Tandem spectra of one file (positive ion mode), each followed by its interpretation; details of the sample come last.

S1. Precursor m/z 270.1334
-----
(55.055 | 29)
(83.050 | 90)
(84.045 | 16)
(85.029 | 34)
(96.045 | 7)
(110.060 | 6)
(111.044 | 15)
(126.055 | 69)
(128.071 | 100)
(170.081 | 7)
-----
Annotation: By mass alone: 128.071 C6H10NO2+, 126.055 C6H8NO2+, 111.044 C6H7O2+, 110.060 C6H8NO+, 96.045 C5H6NO+, 85.029 C4H5O2+, 84.045 C4H6NO+, 83.050 C5H7O+, 55.055 C4H7+. Commonly read as 84.045 (glutamate or glutamine fragment), though other structures fit. Retention 86 s.

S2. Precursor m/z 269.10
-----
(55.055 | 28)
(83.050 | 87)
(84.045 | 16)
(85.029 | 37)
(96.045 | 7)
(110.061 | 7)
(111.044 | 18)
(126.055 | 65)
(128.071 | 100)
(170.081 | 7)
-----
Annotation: By mass alone: 128.071 C6H10NO2+, 126.055 C6H8NO2+, 111.044 C6H7O2+, 110.061 C6H8NO+, 96.045 C5H6NO+, 85.029 C4H5O2+, 84.045 C4H6NO+, 83.050 C5H7O+, 55.055 C4H7+. Commonly read as 84.045 (glutamate or glutamine fragment), though other structures fit. Retention 87 s.

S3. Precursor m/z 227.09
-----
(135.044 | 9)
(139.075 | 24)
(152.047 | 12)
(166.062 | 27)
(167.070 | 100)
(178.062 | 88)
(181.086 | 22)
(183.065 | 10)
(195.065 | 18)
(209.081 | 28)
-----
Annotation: Unknown. Retention 87 s.

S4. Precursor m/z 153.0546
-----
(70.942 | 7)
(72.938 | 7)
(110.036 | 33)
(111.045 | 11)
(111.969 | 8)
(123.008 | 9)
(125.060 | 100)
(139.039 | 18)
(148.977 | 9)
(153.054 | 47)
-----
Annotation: By mass alone: 125.060 C7H9O2+, 111.045 C6H7O2+. Retention 88 s.

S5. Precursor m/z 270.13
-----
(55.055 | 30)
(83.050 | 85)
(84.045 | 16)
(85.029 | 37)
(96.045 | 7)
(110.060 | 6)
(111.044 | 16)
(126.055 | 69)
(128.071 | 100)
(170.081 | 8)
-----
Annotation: By mass alone: 128.071 C6H10NO2+, 85.029 C4H5O2+, 84.045 C4H6NO+, 83.050 C5H7O+, 55.055 C4H7+. Commonly read as 84.045 (glutamate or glutamine fragment), though other structures fit. Retention 90 s.

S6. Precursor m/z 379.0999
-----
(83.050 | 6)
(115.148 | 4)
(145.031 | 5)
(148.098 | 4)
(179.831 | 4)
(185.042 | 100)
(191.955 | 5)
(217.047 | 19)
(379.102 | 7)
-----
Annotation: By mass alone: 83.050 C5H7O+. Retention 91 s.

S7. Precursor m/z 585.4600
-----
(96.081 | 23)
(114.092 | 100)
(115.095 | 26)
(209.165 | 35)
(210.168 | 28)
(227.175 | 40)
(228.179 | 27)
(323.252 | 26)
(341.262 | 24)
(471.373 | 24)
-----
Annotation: Best ion formula, uncertain: C30H59N6O5+. What was isolated is the M+2 isotope of that ion. Retention 99 s.

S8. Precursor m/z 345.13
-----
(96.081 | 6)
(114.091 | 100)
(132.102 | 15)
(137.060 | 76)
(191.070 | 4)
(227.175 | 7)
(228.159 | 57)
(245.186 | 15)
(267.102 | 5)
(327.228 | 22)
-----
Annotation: By mass alone: 114.091 C6H12NO+, 96.081 C6H10N+. Retention 103 s.

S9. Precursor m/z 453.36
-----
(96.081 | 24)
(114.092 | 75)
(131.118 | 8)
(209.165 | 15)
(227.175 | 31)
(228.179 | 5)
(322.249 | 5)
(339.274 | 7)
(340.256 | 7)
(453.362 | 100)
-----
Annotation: By mass alone: 131.118 C6H15N2O+, 114.092 C6H12NO+, 96.081 C6H10N+. Retention 103 s.

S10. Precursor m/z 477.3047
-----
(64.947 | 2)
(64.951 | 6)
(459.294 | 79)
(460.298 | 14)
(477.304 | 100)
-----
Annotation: Unassigned. Retention 105 s.

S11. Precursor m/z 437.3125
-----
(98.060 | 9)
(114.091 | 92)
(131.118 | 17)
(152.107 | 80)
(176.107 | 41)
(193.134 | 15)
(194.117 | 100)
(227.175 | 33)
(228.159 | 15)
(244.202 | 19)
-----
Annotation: By mass alone: 131.118 C6H15N2O+, 114.091 C6H12NO+, 98.060 C5H8NO+. Retention 106 s.

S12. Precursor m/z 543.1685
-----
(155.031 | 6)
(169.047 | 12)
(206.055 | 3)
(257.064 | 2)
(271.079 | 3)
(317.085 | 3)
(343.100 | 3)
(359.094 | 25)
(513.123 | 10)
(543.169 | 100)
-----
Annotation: Not annotated. Retention 115 s.

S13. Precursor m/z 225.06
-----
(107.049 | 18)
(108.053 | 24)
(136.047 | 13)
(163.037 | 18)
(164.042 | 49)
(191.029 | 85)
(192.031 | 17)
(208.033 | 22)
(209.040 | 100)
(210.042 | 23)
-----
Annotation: By mass alone: 107.049 C7H7O+. Retention 126 s.

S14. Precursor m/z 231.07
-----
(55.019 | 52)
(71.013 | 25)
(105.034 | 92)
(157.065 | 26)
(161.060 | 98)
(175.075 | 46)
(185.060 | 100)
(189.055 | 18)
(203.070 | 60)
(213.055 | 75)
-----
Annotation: By mass alone: 71.013 C3H3O2+, 55.019 C3H3O+. Retention 142 s.

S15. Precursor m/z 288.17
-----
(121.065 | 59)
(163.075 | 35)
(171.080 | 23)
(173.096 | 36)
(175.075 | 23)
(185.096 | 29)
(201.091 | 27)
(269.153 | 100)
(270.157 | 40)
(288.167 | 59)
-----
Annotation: By mass alone: 121.065 C8H9O+. Retention 148 s.

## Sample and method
Organism: Euphorbiaceae
Instrument: Q-Exactive Plus
Preparation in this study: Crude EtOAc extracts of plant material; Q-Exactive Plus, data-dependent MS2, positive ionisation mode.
Material: plant crude extract
Setting: New Caledonia
Extract: ethyl acetate
Method: Q-Exactive Plus, ddMS2, positive mode
Project: New Caledonian Euphorbiaceae part1
